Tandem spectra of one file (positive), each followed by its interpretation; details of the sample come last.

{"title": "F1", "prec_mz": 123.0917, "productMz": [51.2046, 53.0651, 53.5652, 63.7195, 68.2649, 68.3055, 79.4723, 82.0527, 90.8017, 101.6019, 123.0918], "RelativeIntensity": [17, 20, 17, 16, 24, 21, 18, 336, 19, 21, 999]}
Ion C7H11N2+, likely [M+H]+ of C7H10N2; structure open. (p = 0.88). Observed at 1336 s.

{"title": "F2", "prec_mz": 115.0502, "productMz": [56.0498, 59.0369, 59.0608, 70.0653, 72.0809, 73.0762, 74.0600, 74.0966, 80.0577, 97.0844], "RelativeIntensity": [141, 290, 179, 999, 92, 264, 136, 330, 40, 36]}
Ion formula probably C4H7N2O2+. Observed at 1338 s.

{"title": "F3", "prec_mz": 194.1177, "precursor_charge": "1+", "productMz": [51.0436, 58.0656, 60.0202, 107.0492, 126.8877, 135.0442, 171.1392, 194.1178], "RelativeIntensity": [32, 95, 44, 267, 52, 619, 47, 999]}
Tentatively (4-carboxyphenyl)methyl-trimethylazanium, C[N+](C)(C)Cc1ccc(C(=O)O)cc1 or a related isomer (C11H16NO2, [M]+). (p = 0.52). Observed at 1342 s.
Fragment ions: 58.0656 C3H8N+; 107.0492 C7H7O+ (loss of C4H9NO); 135.0442 C8H7O2+ (loss of C3H9N); 194.1178 precursor
Possible structures for C11H16NO2 [M]+ (probability): (4-carboxyphenyl)methyl-trimethylazanium, C[N+](C)(C)Cc1ccc(C(=O)O)cc1, p=34%; (3-carboxyphenyl)methyl-trimethylazanium, C[N+](C)(C)Cc1cccc(C(=O)O)c1, p=6%; other, p=60%

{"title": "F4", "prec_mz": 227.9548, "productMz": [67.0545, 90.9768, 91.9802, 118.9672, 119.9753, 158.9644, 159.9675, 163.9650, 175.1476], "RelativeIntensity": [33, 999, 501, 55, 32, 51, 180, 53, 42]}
Reads as inorganic or metal-containing ion. (p = 0.80). Observed at 1344 s.

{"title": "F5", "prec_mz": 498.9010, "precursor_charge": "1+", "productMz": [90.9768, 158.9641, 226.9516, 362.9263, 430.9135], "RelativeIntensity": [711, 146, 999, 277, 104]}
Reads as inorganic or metal-containing ion. (p = 0.80). Observed at 1353 s.

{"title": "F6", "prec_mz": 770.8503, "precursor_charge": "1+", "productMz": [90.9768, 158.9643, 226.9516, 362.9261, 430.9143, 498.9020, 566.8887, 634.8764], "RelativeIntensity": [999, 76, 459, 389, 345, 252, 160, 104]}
Likely salt cluster ion: C11H7O18F6Na10+. (p = 0.90). Observed at 1354 s.

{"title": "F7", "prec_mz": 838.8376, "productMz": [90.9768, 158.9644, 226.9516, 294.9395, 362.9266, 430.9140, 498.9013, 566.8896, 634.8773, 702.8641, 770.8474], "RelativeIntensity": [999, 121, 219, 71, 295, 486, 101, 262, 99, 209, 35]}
Likely salt cluster ion: C12H8O20F6Na11+. (p = 0.72). Observed at 1354 s.

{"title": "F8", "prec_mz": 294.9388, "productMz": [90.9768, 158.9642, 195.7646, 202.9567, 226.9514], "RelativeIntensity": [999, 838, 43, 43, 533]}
Reads as inorganic or metal-containing ion. (p = 0.80). Observed at 1356 s.

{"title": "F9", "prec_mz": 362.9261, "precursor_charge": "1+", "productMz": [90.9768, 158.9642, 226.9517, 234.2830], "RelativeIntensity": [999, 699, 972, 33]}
Reads as inorganic or metal-containing ion. (p = 0.80). Observed at 1357 s.

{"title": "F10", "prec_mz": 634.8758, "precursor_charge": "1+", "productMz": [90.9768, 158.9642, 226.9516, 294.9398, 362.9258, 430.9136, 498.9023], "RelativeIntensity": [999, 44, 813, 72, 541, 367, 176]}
Reads as inorganic or metal-containing ion. (p = 0.80). Observed at 1357 s.

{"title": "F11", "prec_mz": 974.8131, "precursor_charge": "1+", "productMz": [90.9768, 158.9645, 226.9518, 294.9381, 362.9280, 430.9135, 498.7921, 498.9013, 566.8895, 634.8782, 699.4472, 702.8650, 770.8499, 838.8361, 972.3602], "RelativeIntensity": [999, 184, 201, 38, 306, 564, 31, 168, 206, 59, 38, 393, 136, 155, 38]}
Likely salt cluster ion: C14H14O28Na15+. (p = 0.87). Observed at 1358 s.

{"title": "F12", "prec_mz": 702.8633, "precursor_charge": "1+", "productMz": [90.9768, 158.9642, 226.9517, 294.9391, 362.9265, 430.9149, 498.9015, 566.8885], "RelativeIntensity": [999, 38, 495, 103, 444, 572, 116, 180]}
Likely salt cluster ion: C10H10O20Na11+. (p = 0.89). Observed at 1359 s.

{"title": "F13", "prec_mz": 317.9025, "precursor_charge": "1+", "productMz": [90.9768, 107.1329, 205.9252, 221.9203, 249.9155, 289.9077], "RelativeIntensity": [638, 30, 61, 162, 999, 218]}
Reads as inorganic or metal-containing ion. (p = 0.80). Observed at 1361 s.

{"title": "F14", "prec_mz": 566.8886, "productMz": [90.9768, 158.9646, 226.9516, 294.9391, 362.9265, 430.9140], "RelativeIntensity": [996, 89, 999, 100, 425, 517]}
Reads as inorganic or metal-containing ion. (p = 0.80). Observed at 1363 s.

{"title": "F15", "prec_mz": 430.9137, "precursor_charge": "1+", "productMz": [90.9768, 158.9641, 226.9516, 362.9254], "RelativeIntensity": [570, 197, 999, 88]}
Reads as inorganic or metal-containing ion. (p = 0.80). Observed at 1363 s.

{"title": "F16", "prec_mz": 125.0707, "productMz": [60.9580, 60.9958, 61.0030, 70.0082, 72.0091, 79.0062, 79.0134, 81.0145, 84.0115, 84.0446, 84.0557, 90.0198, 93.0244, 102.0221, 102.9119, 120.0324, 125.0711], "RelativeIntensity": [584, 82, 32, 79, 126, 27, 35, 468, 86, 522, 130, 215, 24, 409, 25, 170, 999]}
The ion is C6H9N2O+. This scan alone may not settle the call. Observed at 1365 s.

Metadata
Organism: Camellia sinensis
Instrument: Thermo Q-Exactive Focus
Time: 1 years storage
Treatment: Pu-erh tea
Factory: Yunnan Xiaguan Tea Factory Tuocha (Group) Co. Ltd
Material: dark tea leaves
Data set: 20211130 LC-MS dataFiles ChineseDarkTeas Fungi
